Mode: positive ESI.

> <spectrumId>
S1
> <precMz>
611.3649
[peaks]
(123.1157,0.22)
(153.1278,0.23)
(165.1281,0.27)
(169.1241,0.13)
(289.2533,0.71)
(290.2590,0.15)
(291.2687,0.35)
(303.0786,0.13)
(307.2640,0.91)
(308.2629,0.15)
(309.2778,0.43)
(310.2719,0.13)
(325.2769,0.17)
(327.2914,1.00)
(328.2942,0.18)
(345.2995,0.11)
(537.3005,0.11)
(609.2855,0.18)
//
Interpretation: Fragments with one fitting formula: 165.1281 C11H17O+. tR 3.4 min.

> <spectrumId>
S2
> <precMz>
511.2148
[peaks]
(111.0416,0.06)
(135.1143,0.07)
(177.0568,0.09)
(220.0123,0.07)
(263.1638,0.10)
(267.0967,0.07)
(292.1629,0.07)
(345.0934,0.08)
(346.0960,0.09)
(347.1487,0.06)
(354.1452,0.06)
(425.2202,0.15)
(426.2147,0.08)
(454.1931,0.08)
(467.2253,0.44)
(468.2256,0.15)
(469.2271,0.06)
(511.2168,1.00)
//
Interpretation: Best ion formula, uncertain: C23H36NaO11+. A better scan would help confirm this. (p = 0.80). tR 3.4 min.
Fragment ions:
- 467.2253: C22H36NaO9+ (loss of CO2)
- 263.1638: C16H23O3+
- 111.0416: C4H8NaO2+

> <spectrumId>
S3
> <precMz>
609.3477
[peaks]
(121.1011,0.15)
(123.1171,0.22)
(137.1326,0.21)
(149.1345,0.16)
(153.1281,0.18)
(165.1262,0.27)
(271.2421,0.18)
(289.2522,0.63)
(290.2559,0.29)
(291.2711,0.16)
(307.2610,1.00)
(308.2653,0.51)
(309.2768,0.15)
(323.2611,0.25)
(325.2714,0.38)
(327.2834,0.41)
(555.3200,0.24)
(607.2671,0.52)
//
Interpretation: Fragments with one fitting formula: 153.1281 C10H17O+, 137.1326 C10H17+, 123.1171 C9H15+, 121.1011 C9H13+. tR 3.5 min.

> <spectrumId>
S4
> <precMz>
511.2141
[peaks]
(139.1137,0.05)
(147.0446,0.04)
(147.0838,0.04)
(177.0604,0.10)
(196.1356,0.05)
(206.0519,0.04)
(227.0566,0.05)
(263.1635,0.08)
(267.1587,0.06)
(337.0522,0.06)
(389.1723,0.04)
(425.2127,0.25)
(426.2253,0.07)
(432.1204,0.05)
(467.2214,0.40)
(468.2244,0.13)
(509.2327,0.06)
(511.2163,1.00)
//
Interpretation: Best ion formula, uncertain: C23H36NaO11+. (p = 0.60). tR 3.5 min.
Fragment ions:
- 511.2163: precursor
- 467.2214: C22H36NaO9+ (loss of CO2)
- 425.2127: C20H34NaO8+ (loss of C3H2O3)
- 337.0522: C13H14NaO9+ (loss of C10H22O2)
- 267.1587: C15H23O4+
- 263.1635: C16H23O3+
- 147.0446: C9H7O2+

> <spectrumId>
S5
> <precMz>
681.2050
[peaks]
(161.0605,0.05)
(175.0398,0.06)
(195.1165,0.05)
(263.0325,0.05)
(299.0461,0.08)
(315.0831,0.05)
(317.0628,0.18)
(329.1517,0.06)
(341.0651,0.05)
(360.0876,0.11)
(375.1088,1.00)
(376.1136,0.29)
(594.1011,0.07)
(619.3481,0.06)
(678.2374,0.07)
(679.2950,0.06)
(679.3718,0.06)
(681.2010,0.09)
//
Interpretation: Ion formula C31H37O17+; adduct and structure open. A better scan would help confirm this. (p = 0.95). tR 3.5 min.
Fragment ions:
- 681.2010: precursor
- 341.0651: C18H13O7+
- 329.1517: C23H21O2+
- 317.0628: C16H13O7+
- 315.0831: C17H15O6+
- 195.1165: C15H15+
- 175.0398: C10H7O3+
- 161.0605: C10H9O2+

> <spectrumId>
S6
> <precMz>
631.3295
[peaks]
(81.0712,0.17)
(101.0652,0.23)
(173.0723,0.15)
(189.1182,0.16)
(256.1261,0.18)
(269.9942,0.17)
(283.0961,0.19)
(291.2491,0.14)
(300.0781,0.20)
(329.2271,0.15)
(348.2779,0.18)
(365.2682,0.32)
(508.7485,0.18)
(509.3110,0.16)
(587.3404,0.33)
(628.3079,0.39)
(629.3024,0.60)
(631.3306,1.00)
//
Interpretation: Precursor loses CO2 to 587.3404. tR 3.5 min.

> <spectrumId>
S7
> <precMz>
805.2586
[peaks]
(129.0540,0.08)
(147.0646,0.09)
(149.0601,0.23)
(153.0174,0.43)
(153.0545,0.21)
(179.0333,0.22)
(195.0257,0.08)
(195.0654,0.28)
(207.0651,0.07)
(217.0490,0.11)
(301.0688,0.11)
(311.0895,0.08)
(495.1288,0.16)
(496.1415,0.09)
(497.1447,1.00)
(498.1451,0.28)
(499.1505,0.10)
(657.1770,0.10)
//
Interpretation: Best ion formula, uncertain: C38H45O19+. (p = 0.51). tR 3.5 min.
Fragment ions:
- 657.1770: C32H33O15+ (loss of C6H12O4)
- 311.0895: C18H15O5+
- 301.0688: C16H13O6+
- 217.0490: C12H9O4+
- 207.0651: C11H11O4+
- 195.0654: C10H11O4+
- 179.0333: C9H7O4+
- 153.0545: C8H9O3+
- 153.0174: C7H5O4+
- 149.0601: C9H9O2+
- 147.0646: C6H11O4+
- 129.0540: C6H9O3+

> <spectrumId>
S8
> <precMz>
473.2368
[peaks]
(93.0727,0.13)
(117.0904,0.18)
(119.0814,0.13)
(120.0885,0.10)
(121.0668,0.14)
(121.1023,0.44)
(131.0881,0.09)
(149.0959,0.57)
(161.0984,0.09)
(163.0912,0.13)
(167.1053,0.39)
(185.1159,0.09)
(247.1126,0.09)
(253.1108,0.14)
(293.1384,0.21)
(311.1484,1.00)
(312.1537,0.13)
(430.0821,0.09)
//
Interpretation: Best ion formula, uncertain: C23H37O10+. (p = 0.60). tR 3.5 min.
Fragment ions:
- 311.1484: C16H23O6+ (loss of C7H14O4)
- 293.1384: C16H21O5+ (loss of C7H16O5)
- 247.1126: C18H15O+
- 185.1159: C10H17O3+
- 167.1053: C10H15O2+
- 149.0959: C10H13O+
- 121.1023: C9H13+
- 117.0904: C6H13O2+

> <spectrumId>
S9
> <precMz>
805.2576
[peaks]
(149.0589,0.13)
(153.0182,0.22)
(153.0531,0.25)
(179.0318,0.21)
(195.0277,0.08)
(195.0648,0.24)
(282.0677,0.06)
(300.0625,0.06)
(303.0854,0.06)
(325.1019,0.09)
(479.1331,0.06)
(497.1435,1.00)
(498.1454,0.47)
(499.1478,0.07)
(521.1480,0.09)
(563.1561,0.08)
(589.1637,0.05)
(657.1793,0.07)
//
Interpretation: Best ion formula, uncertain: C38H45O19+. (p = 0.51). tR 3.5 min.
Fragment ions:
- 657.1793: C32H33O15+ (loss of C6H12O4)
- 589.1637: C21H33O19+
- 521.1480: C21H29O15+
- 303.0854: C16H15O6+
- 195.0648: C10H11O4+
- 195.0277: C9H7O5+
- 179.0318: C9H7O4+
- 153.0531: C8H9O3+
- 153.0182: C7H5O4+
- 149.0589: C9H9O2+

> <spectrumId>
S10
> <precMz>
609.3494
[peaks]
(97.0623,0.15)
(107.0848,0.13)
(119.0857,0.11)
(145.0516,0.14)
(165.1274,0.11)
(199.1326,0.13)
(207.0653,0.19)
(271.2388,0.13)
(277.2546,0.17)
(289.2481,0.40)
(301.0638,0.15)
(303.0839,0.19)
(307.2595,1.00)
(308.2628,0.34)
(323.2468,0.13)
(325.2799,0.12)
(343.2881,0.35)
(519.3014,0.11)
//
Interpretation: Fragments with one fitting formula: 119.0857 C9H11+. tR 3.6 min.

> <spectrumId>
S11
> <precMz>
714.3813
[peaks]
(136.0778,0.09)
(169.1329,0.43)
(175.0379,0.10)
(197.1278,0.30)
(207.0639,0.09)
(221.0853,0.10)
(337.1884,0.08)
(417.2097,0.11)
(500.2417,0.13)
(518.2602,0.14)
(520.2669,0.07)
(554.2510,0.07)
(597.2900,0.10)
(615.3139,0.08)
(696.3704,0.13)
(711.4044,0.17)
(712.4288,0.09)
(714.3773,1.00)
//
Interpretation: C35H52N7O9+; most likely C35H51N7O9 as [M+H]+. No structure assigned. Likely class: Carboxylic acids and derivatives. A better scan would help confirm this. (p = 0.92). tR 3.6 min.
Chance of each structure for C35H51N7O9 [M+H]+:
- CC(C)C1NC(=O)C2CCCN2C(=O)C(C(C)C)NC(=O)C2CCCN2C(=O)C(C(C)O)NC(=O)CNC(=O)C(Cc2ccc(O)cc2)NC1=O (in silico) (0.19)
- not listed (0.81)
Fragment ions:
- 696.3704: C35H50N7O8+ (loss of H2O)
- 615.3139: C30H43N6O8+ (loss of C5H9NO)
- 597.2900: C31H41N4O8+ (loss of C4H11N3O)
- 197.1278: C10H17N2O2+
- 175.0379: C10H7O3+
- 169.1329: C9H17N2O+

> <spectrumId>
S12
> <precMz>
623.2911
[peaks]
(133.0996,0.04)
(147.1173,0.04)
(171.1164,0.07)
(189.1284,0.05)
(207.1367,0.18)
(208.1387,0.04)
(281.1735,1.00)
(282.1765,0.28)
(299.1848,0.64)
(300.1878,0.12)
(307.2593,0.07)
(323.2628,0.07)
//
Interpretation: Precursor loses C12H20O10 to 299.1848. Fragments with one fitting formula: 171.1164 C13H15+. tR 3.6 min.

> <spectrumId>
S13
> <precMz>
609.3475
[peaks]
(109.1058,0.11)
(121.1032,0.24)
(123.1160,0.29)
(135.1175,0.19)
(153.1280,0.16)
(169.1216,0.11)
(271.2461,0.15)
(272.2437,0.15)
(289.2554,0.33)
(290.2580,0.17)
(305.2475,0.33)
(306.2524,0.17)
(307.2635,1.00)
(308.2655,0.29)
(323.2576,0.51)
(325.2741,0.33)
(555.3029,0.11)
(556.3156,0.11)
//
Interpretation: Fragments with one fitting formula: 153.1280 C10H17O+, 135.1175 C10H15+. tR 3.6 min.

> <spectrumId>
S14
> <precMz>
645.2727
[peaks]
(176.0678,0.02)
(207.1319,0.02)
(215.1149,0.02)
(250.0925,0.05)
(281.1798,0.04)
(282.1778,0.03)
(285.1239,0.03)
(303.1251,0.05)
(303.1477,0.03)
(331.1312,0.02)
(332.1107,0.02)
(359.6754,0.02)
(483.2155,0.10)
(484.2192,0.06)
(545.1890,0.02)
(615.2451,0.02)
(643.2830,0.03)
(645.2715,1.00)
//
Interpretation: Precursor loses C6H10O5 to 483.2155. tR 3.6 min.

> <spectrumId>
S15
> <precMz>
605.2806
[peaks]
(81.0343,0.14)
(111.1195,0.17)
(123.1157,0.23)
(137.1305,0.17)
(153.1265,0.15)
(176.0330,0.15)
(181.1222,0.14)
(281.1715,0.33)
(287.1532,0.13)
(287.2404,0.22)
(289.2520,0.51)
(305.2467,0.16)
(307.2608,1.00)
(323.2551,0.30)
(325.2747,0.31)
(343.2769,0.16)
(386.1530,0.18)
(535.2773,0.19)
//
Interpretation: Precursor loses C12H20O10 to 281.1715. Fragments with one fitting formula: 81.0343 C5H5O+. tR 3.6 min.

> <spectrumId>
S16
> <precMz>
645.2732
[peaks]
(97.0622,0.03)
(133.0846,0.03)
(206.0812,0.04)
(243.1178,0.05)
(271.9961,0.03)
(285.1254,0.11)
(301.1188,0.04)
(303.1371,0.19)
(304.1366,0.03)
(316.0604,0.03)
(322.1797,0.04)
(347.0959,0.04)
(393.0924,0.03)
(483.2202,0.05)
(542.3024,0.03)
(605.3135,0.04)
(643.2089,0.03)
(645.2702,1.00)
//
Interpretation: Precursor loses C6H10O5 to 483.2202. tR 3.6 min.

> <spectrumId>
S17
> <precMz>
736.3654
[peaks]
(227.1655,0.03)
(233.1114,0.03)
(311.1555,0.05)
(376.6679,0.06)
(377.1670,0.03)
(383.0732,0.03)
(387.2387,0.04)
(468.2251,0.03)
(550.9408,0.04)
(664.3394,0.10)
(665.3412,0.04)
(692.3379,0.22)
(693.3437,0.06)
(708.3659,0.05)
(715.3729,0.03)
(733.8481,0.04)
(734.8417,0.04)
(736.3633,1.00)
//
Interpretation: Ion formula C35H51N7NaO9+; adduct and structure open. Another ion of the same compound would help confirm this. tR 3.6 min.

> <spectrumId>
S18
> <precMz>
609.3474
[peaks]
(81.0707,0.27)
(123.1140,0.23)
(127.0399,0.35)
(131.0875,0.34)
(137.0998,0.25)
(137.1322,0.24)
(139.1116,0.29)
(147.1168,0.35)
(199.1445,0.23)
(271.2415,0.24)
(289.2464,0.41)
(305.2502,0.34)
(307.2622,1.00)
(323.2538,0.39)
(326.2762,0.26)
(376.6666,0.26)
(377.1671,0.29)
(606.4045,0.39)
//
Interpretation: Fragments with one fitting formula: 147.1168 C11H15+, 137.1322 C10H17+, 81.0707 C6H9+. tR 3.6 min.

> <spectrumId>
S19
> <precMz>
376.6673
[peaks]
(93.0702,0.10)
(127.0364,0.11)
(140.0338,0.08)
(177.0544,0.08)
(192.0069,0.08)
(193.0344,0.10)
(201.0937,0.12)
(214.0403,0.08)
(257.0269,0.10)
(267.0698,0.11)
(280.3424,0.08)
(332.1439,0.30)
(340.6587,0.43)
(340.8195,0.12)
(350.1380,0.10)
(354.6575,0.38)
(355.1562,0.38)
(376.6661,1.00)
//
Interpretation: Fragments with one fitting formula: 140.0338 C6H6NO3+, 93.0702 C7H9+. tR 3.6 min.

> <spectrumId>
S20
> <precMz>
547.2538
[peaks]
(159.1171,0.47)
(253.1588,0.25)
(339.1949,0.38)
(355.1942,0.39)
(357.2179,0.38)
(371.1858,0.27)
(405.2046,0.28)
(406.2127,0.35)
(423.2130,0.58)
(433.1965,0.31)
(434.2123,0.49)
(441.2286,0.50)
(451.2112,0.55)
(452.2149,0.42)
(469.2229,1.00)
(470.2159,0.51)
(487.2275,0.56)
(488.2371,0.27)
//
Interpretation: Best ion formula, uncertain: C29H39O10+. (p = 0.84). tR 3.7 min.
Fragment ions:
- 487.2275: C27H35O8+ (loss of C2H4O2)
- 469.2229: C27H33O7+ (loss of C2H6O3)
- 451.2112: C27H31O6+ (loss of C2H8O4)
- 441.2286: C26H33O6+ (loss of C3H6O4)
- 433.1965: C27H29O5+ (loss of C2H10O5)
- 423.2130: C26H31O5+ (loss of C3H8O5)
- 405.2046: C26H29O4+ (loss of C3H10O6)
- 371.1858: C22H27O5+ (loss of C7H12O5)
- 357.2179: C26H29O+ (loss of C3H10O9)
- 355.1942: C15H31O9+ (loss of C14H8O)
- 339.1949: C22H27O3+
- 253.1588: C18H21O+
- 159.1171: C12H15+

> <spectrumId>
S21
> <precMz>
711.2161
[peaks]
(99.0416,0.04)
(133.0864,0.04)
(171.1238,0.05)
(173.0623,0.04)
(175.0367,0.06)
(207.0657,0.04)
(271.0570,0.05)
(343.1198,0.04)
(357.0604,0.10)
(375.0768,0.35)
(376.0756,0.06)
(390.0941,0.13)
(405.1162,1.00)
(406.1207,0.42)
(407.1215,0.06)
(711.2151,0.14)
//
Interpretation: C32H39O18+; most likely C32H38O18 as [M+H]+. No structure assigned. (p = 0.81). tR 3.7 min.
Fragment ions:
- 711.2151: precursor
- 405.1162: C20H21O9+
- 357.0604: C18H13O8+
- 343.1198: C12H23O11+
- 271.0570: C15H11O5+
- 207.0657: C11H11O4+
- 175.0367: C10H7O3+
- 133.0864: C6H13O3+

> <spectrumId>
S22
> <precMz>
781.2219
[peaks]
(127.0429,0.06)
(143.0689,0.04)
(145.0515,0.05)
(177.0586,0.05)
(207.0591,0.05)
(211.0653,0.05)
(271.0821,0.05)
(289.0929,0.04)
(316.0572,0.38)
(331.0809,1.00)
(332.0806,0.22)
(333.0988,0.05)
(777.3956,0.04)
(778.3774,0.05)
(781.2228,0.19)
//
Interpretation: Best ion formula, uncertain: C35H41O20+. (p = 0.82). tR 3.8 min.
Fragment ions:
- 781.2228: precursor
- 331.0809: C17H15O7+
- 289.0929: C12H17O8+
- 271.0821: C12H15O7+
- 143.0689: C7H11O3+

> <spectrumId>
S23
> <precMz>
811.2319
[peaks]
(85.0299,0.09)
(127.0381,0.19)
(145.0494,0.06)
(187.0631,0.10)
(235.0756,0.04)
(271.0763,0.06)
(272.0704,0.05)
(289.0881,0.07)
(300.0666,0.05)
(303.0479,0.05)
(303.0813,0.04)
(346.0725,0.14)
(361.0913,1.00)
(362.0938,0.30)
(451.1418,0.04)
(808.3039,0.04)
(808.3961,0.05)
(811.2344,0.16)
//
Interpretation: Best ion formula, uncertain: C36H43O21+. (p = 0.80). tR 3.8 min.
Fragment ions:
- 811.2344: precursor
- 451.1418: C18H27O13+
- 361.0913: C18H17O8+
- 303.0479: C15H11O7+
- 289.0881: C12H17O8+
- 271.0763: C19H11O2+
- 235.0756: C16H11O2+
- 145.0494: C6H9O4+
- 127.0381: C6H7O3+

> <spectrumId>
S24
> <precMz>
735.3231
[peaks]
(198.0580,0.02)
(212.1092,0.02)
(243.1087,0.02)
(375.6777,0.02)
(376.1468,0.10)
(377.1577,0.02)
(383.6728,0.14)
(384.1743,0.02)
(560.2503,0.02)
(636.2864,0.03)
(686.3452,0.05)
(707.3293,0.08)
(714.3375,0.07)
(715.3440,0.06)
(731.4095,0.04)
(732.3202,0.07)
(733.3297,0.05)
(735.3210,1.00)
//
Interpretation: Best ion formula, uncertain: C37H44N8NaO7+. A better scan would help confirm this. tR 3.9 min.

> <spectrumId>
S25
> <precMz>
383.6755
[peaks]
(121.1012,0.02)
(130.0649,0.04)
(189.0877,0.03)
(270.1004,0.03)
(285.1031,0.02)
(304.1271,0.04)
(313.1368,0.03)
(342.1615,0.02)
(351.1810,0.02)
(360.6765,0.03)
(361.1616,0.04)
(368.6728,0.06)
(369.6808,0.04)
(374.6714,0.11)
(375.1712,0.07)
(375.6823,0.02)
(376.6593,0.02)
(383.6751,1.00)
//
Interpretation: Fragments with one fitting formula: 130.0649 C9H8N+, 121.1012 C9H13+. Commonly read as 130.0649 (indole methylene), though other structures fit. tR 3.9 min.

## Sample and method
Source: Citrus sinensis
MS platform: maXis 4G
Extract: ethanol (100%)
Material: leaf
Title: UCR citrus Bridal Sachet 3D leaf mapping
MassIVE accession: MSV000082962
